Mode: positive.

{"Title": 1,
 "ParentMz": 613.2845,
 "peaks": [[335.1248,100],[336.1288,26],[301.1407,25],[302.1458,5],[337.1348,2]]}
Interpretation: Tentative composition C35H39N4O6+. What was isolated is the M+2 isotope of that ion. Estimated probability 0.50. Retention time: 6.1 min.

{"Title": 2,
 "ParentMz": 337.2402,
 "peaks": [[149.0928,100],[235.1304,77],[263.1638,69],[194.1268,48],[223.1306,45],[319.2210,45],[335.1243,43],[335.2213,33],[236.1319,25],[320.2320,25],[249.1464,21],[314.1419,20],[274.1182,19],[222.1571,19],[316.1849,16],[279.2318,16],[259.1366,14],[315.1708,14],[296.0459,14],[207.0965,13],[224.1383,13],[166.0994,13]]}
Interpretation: Tentative composition C20H33O4+. This scan alone may not settle the call. Retention time: 6.2 min.

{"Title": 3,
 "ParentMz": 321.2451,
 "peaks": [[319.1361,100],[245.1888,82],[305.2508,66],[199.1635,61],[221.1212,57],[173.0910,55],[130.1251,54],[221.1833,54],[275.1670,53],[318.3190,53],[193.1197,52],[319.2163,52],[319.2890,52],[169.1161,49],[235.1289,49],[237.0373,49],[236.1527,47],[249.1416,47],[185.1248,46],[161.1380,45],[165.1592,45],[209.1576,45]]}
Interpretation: Tentative composition C20H33O3+. This scan alone may not settle the call. Retention time: 6.8 min.

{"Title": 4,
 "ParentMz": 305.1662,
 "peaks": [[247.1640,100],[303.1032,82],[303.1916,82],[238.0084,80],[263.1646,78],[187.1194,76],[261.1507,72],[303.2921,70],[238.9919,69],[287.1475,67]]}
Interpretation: Tentative composition C20H21N2O+. Retention time: 9.8 min.

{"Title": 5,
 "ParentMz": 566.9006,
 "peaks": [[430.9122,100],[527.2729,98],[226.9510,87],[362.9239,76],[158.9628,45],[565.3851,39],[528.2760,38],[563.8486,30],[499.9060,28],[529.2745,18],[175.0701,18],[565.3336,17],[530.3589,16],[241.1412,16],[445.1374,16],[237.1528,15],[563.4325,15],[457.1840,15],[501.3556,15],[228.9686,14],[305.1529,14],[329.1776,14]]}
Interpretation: Reads as inorganic or metal-containing ion. This scan alone may not settle the call. Estimated probability 0.66. Retention time: 10.7 min.

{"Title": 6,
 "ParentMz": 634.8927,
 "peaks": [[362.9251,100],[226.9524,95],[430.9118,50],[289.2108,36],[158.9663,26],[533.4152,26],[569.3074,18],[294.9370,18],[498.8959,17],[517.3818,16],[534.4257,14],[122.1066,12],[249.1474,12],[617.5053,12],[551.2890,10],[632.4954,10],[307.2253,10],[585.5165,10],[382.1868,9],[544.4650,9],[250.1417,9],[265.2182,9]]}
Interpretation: Reads as inorganic or metal-containing ion. This scan alone may not settle the call. Estimated probability 0.58. Retention time: 12.5 min.

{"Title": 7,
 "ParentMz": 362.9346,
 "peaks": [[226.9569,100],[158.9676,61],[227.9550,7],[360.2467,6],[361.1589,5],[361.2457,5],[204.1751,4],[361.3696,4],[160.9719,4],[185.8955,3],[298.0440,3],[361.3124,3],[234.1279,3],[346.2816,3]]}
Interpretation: Reads as inorganic or metal-containing ion. Estimated probability 0.80. Retention time: 12.5 min.

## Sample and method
Sample origin: Cyanobacteria
MS platform: maXis
Study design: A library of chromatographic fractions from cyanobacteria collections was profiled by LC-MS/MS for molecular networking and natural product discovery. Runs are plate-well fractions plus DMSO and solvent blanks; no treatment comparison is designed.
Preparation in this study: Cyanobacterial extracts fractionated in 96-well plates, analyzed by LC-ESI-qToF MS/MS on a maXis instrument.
Sample metadata: method: LC-ESI-qToF MS/MS, maXis
Study: Cyanobacteria
MassIVE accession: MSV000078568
